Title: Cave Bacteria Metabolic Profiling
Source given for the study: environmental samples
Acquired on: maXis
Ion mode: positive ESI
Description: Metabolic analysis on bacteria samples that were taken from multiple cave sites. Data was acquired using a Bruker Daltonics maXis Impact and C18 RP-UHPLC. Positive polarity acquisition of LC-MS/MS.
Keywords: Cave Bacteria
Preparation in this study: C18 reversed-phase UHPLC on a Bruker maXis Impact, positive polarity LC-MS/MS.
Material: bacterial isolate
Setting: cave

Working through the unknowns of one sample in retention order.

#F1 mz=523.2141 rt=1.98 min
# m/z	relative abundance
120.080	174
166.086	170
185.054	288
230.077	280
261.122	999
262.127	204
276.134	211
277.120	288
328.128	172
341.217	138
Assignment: Likely formula C22H30N6O9 ([M+H]+, ion C22H31N6O9+).
Chance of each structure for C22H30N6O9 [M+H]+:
  NC(=O)CCC(NC(=O)C(CC(=O)O)NC(=O)C(N)CC(N)=O)C(=O)NC(Cc1ccccc1)C(=O)O (in silico), p=0.15
  none of these, p=0.85
Assigned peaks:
  120.080: C8H10N+
  166.086: C9H12NO2+
  230.077: C8H12N3O5+

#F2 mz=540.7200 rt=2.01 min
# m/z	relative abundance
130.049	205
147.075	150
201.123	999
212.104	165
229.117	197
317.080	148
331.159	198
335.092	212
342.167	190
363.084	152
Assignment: Low-mass fragments fit 147.075 C5H11N2O3+.

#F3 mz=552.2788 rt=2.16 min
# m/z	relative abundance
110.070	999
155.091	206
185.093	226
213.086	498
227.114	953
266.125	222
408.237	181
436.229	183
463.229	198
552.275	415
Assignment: Tentative composition C22H39N7NaO8+. This ion alone may not settle the call.

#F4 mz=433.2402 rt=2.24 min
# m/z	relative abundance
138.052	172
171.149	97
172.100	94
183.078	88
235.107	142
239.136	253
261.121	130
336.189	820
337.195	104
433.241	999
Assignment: Likely formula C20H34N4O5 ([M+Na]+, ion C20H34N4NaO5+). A better scan would help confirm this.
Chance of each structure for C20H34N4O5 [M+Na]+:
  CC(C)C(N)C(=O)NC(C(=O)N1CCCC1C(=O)N1CCCC1C(=O)O)C(C)C, p=0.18
  none of these, p=0.82
Assigned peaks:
  171.149: C9H19N2O+
  433.241: C20H34N4NaO5+ precursor

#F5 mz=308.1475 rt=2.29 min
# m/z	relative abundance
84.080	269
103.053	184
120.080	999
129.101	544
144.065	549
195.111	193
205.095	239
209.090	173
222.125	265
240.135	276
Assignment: Low-mass fragments fit 84.080 C5H10N+.

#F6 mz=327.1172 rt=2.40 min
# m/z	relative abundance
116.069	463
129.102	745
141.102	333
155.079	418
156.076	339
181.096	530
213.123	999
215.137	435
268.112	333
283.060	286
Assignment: Low-mass fragments fit 116.069 C5H10NO2+.

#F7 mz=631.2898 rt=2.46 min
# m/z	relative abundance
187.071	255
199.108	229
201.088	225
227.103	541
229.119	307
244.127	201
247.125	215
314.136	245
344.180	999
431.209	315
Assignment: Likely formula C26H42N6O12 ([M+H]+, ion C26H43N6O12+). Likely class: Polypeptides. A better scan would help confirm this.
Assigned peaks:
  199.108: C9H15N2O3+
  247.125: C17H15N2+

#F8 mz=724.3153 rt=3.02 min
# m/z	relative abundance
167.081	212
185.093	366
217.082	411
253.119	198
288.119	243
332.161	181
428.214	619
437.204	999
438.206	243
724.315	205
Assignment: Likely formula C31H45N7O13 ([M+H]+, ion C31H46N7O13+). Likely class: Polypeptides.
Chance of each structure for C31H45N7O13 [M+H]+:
  CC(NC(=O)C(CCC(=O)O)NC(=O)C(N)CO)C(=O)N1CCCC1C(=O)NC(CO)C(=O)NC(Cc1ccccc1)C(=O)NC(CO)C(=O)O (in silico), p=0.16
  CC(NC(=O)C(CO)NC(=O)C(N)CCC(=O)O)C(=O)N1CCCC1C(=O)NC(CO)C(=O)NC(Cc1ccccc1)C(=O)NC(CO)C(=O)O (in silico), p=0.04
  none of these, p=0.80
Assigned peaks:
  167.081: C8H11N2O2+
  185.093: C8H13N2O3+
  724.315: C31H46N7O13+ precursor

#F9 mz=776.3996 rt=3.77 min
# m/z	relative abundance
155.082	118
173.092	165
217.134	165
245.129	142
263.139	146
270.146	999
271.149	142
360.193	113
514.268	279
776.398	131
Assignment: [M+H]+ of C40H53N7O9; a weak lead is CC(C)C(N)C(=O)NC(Cc1ccc(O)cc1)C(=O)N1CCCC1C(=O)NC(Cc1ccccc1)C(=O)N1CCCC1C(=O)NCC(=O)N1CCCC1C(=O)O or something close to it. Likely class: Carboxylic acids and derivatives.
Chance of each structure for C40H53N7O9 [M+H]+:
  CC(C)C(N)C(=O)NC(Cc1ccc(O)cc1)C(=O)N1CCCC1C(=O)NC(Cc1ccccc1)C(=O)N1CCCC1C(=O)NCC(=O)N1CCCC1C(=O)O, p=0.10
  CC(C)C(NC(=O)C(N)Cc1ccc(O)cc1)C(=O)N1CCCC1C(=O)NC(Cc1ccccc1)C(=O)N1CCCC1C(=O)NCC(=O)N1CCCC1C(=O)O (in silico), p=0.03
  none of these, p=0.87
Assigned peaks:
  155.082: C7H11N2O2+
  173.092: C7H13N2O3+
  217.134: C13H17N2O+
  245.129: C14H17N2O2+
  263.139: C14H19N2O3+
  776.398: C40H54N7O9+ precursor

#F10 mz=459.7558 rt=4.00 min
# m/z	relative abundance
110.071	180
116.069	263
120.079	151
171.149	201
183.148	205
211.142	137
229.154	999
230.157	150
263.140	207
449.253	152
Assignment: Unassigned.

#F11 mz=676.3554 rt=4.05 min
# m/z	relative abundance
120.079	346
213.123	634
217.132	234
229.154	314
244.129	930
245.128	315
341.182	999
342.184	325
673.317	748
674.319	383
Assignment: No confident match or formula.

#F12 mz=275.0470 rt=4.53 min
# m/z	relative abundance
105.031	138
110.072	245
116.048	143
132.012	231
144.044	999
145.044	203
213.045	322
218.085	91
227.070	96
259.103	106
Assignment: Ranked ion formulas (unconfirmed): C13H11N2O3S+ (65% of fragment height).

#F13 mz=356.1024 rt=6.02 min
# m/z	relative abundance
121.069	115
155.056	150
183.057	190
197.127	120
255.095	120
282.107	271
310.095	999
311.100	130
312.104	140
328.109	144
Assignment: Ion formula C21H14N3O3+; adduct and structure open. A better scan would help confirm this.

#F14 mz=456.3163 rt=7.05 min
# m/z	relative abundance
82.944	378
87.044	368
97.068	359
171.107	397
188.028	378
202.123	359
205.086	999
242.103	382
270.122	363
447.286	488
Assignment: Low-mass fragments fit 87.044 C4H7O2+.

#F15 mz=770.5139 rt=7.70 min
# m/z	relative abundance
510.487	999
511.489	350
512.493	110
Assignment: Probably PI-Cer 32:0;O3, C38H76NO12P, as [M+H]+.
Assigned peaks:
  510.487: C32H64NO3+

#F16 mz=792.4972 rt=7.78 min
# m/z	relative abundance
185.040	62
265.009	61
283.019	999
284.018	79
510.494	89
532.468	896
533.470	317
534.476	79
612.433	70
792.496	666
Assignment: Probably PI-Cer 32:0;O3, C38H76NO12P, as [M+Na]+.

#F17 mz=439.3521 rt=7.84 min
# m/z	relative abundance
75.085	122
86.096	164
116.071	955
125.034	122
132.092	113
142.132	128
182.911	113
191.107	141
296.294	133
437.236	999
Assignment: Low-mass fragments fit 116.071 C5H10NO2+, 86.096 C5H12N+.

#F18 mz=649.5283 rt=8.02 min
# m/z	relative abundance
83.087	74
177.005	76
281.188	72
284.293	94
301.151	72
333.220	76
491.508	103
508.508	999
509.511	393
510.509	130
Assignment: Tentatively the lipid PE-Cer 33:0;O2 (C35H73N2O6P, [M+H]+).
Assigned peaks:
  83.087: C6H11+
  177.005: C4H6N2O4P+
  284.293: C18H38NO+
  301.151: C10H26N2O6P+
  508.508: C33H66NO2+

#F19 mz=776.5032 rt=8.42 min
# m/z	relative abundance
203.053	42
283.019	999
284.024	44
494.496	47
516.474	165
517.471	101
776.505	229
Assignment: Tentatively the lipid PI-Cer 32:0;O2 (C38H76NO11P, [M+Na]+).
Assigned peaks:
  494.496: C32H64NO2+
  776.505: C38H76NNaO11P+ precursor

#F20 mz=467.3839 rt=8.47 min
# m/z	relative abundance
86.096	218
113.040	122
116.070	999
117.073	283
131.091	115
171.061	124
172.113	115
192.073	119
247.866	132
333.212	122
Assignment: Low-mass fragments fit 116.070 C5H10NO2+, 86.096 C5H12N+.

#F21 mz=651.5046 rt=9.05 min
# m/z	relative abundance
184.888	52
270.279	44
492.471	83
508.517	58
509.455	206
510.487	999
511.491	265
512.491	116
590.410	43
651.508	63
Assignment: Tentatively the lipid PE-Cer 32:0;O3 (C34H71N2O7P, [M+H]+). This ion alone may not settle the call.
Assigned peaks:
  270.279: C17H36NO+
  510.487: C32H64NO3+
  651.508: C34H72N2O7P+ precursor

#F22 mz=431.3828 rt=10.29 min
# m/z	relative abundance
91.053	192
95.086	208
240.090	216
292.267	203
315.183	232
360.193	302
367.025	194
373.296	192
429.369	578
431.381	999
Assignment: Low-mass fragments fit 95.086 C7H11+.

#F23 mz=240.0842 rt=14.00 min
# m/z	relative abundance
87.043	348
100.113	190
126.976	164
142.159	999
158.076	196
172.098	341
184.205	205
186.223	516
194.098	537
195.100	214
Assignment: Low-mass fragments fit 100.113 C6H14N+, 87.043 C4H7O2+.
